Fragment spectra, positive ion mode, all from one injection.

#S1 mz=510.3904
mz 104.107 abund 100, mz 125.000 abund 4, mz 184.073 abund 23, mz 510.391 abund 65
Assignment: Probably LPC O-18:0, C26H56NO6P, as [M+H]+. Retention 9.9 min.
Fragment ions: 510.391 C26H57NO6P+ precursor; 184.073 C5H15NO4P+; 125.000 C2H6O4P+; 104.107 C5H14NO+

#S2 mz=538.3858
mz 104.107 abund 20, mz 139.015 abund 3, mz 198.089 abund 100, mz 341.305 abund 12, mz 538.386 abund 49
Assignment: C27H57NO7P+; most likely C27H56NO7P as [M+H]+. No structure assigned. Retention 10.5 min.
Ranked candidates: CCCCCCCCCCCCCCCCOCC(COP(=O)([O-])OCCC[N+](C)(C)C)OC(C)=O as [M+H]+: 7%; CCCCCCCCCCCCCCCCOCC(COP(=O)(OC)OCC[N+](C)(C)C)OC(C)=O as [M]+: 4%; CCCCCCCCCCCCCCCCCC(=O)OCC(O)COP(=O)([O-])OCCC[N+](C)(C)C as [M+H]+: 4%; other: 85%
Fragment ions: 538.386 C27H57NO7P+ precursor; 341.305 C21H41O3+; 198.089 C6H17NO4P+; 104.107 C5H14NO+

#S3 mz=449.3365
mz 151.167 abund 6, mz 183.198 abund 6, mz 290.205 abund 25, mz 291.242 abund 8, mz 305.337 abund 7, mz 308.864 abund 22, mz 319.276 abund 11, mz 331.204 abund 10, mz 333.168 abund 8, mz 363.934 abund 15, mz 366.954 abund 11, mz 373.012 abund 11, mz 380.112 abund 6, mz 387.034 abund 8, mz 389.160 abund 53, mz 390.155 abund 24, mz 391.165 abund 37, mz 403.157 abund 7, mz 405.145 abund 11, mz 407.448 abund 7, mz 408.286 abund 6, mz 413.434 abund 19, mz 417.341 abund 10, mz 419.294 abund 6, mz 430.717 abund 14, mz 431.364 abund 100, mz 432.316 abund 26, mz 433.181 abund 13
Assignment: Ion formula probably C26H45N2O4+. This scan alone may not settle the call. Some main peaks are unassigned, so the spectrum may be mixed. Retention 11.0 min.

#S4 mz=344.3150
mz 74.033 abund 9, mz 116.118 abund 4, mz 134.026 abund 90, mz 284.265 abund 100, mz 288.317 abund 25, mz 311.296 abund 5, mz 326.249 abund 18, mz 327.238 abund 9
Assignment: Ion formula C20H42NO3+; adduct and structure open. This scan alone may not settle the call. Retention 11.2 min.

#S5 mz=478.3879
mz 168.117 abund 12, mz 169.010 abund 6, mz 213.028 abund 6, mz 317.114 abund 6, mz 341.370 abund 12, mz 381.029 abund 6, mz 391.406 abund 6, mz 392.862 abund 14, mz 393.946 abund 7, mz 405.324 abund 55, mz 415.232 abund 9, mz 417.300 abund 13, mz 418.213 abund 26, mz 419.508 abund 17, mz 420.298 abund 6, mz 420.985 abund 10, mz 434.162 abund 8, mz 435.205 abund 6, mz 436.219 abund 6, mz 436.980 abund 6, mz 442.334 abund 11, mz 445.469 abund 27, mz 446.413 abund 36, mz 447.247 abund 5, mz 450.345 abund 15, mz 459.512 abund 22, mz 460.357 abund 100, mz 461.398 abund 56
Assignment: Ion formula probably C29H52NO4+. This scan alone may not settle the call. Retention 11.3 min.

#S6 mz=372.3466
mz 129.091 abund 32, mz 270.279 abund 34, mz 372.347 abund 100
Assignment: Ion formula C22H46NO3+; adduct and structure open. This scan alone may not settle the call. Retention 11.3 min.
Fragment ions: 372.347 C22H46NO3+ precursor; 270.279 C17H36NO+; 129.091 C7H13O2+

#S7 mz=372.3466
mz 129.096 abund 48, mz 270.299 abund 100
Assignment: Ion formula probably C22H46NO3+. This scan alone may not settle the call. Retention 11.4 min.

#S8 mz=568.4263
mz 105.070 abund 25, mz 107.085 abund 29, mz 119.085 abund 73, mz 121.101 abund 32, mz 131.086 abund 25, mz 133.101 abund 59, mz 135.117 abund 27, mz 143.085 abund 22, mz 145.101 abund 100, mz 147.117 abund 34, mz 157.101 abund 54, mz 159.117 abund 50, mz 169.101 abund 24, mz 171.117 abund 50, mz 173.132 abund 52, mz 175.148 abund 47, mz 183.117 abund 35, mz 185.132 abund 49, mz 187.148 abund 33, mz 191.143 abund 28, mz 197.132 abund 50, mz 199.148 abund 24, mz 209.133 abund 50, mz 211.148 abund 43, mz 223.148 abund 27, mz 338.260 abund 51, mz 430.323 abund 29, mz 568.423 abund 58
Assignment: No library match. Tentative formulas, best first: C36H59NO2P+ (score 0.15, explains 100%). By mass alone: 173.132 C13H17+, 171.117 C13H15+, 169.101 C13H13+, 159.117 C12H15+, 157.101 C12H13+, 147.117 C11H15+, 145.101 C11H13+, 143.085 C11H11+, 135.117 C10H15+, 133.101 C10H13+, 131.086 C10H11+, 121.101 C9H13+, 119.085 C9H11+, 107.085 C8H11+, 105.070 C8H9+. Retention 11.4 min.

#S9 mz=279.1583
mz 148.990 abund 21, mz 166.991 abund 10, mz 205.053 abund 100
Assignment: Ion formula probably C16H23O4+. This scan alone may not settle the call. Some main peaks are unassigned, so the spectrum may be mixed. Retention 11.4 min.

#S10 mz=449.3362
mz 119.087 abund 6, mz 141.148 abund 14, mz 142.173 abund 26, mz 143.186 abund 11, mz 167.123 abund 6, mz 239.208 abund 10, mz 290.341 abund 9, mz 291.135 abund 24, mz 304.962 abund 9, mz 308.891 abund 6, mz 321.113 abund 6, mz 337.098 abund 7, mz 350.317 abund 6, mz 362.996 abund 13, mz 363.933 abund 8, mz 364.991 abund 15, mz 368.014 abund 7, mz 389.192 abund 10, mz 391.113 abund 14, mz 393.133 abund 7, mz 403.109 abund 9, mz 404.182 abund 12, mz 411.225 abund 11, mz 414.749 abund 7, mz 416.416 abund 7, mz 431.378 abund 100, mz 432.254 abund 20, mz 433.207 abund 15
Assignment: Ion formula probably C26H45N2O4+. This scan alone may not settle the call. Some main peaks are unassigned, so the spectrum may be mixed. Retention 11.4 min.

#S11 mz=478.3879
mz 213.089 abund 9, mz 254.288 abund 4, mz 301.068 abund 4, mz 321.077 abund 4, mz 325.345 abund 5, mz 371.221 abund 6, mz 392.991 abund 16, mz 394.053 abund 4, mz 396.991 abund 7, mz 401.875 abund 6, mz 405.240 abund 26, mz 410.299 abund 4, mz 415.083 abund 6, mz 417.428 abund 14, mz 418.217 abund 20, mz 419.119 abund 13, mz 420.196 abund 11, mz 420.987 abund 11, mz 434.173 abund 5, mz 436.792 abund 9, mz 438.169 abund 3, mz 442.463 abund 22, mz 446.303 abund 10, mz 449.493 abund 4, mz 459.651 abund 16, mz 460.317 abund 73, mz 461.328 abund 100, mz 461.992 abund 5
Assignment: Ion formula C29H52NO4+; adduct and structure open. This scan alone may not settle the call. Some main peaks are unassigned, so the spectrum may be mixed. Retention 11.7 min.

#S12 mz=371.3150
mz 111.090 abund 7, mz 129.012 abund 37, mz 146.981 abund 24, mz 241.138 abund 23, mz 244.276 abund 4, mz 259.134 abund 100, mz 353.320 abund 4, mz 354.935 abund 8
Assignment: Ion formula C22H43O4+; adduct and structure open. This scan alone may not settle the call. Some main peaks are unassigned, so the spectrum may be mixed. Retention 11.9 min.

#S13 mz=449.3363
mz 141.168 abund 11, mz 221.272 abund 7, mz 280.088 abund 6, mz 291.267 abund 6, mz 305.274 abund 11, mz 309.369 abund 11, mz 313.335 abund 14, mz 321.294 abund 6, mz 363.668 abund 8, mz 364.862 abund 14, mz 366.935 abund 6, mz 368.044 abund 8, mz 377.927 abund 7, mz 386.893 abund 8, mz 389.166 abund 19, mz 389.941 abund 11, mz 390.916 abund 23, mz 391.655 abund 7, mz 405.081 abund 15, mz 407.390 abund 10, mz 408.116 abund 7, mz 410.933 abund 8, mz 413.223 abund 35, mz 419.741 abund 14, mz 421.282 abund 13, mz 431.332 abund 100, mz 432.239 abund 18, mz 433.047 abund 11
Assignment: Ion formula probably C26H45N2O4+. Retention 12.4 min.

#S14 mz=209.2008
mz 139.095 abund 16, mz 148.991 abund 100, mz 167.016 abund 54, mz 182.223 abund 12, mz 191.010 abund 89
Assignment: Reads as siloxane background ion. This scan alone may not settle the call. Retention 12.4 min.

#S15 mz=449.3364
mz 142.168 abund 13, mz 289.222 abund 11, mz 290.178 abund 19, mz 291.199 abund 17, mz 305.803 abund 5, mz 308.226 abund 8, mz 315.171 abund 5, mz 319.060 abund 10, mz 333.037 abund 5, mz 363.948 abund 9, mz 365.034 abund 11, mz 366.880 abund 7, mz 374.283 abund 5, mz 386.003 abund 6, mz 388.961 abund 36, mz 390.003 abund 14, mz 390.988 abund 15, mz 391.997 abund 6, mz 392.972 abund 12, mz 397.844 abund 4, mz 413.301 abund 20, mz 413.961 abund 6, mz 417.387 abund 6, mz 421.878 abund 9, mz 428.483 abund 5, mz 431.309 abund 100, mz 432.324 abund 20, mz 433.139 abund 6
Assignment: Ion formula probably C26H45N2O4+. This scan alone may not settle the call. Some main peaks are unassigned, so the spectrum may be mixed. Retention 12.7 min.

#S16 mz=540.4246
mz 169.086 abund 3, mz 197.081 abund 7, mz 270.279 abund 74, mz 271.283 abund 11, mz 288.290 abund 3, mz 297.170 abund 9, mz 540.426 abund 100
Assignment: Ion formula probably C31H58NO6+. This scan alone may not settle the call. Retention 12.9 min.
Fragment ions: 540.426 C31H58NO6+ precursor; 297.170 C16H25O5+; 270.279 C17H36NO+; 197.081 C10H13O4+; 169.086 C9H13O3+

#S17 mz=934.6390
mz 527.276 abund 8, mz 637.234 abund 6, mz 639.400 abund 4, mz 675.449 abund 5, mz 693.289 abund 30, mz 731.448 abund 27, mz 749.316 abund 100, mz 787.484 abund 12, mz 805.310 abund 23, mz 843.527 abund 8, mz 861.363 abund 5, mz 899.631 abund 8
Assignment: Ion formula probably C56H88NO10+. This scan alone may not settle the call. Some main peaks are unassigned, so the spectrum may be mixed. Retention 13.1 min.

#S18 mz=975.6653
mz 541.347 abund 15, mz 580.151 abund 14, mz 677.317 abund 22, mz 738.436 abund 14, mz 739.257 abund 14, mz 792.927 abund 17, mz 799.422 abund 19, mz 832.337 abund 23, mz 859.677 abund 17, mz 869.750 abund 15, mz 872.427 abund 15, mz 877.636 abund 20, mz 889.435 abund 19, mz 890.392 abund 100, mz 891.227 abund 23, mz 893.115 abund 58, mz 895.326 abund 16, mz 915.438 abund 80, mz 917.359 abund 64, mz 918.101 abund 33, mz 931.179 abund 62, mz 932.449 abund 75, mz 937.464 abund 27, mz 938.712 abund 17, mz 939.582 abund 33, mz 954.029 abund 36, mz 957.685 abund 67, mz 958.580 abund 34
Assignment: Ion formula probably C58H91N2O10+. This ion alone may not settle the call. Some main peaks are unassigned, so the spectrum may be mixed. Retention 13.1 min.

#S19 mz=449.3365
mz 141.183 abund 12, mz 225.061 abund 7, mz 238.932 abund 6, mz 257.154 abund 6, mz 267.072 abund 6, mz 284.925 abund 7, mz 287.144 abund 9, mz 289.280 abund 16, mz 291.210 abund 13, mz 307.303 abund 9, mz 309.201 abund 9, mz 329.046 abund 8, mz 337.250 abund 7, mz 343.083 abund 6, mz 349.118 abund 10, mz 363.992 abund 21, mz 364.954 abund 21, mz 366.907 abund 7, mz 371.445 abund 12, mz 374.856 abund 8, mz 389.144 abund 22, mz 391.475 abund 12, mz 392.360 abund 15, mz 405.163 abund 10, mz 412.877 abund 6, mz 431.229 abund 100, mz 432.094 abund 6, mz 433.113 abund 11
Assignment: Ion formula probably C26H45N2O4+. This scan alone may not settle the call. Some main peaks are unassigned, so the spectrum may be mixed. Retention 13.2 min.

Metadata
Species: Homo sapiens
Extract: modified Folch chloroform/methanol
Material: plasma
Method: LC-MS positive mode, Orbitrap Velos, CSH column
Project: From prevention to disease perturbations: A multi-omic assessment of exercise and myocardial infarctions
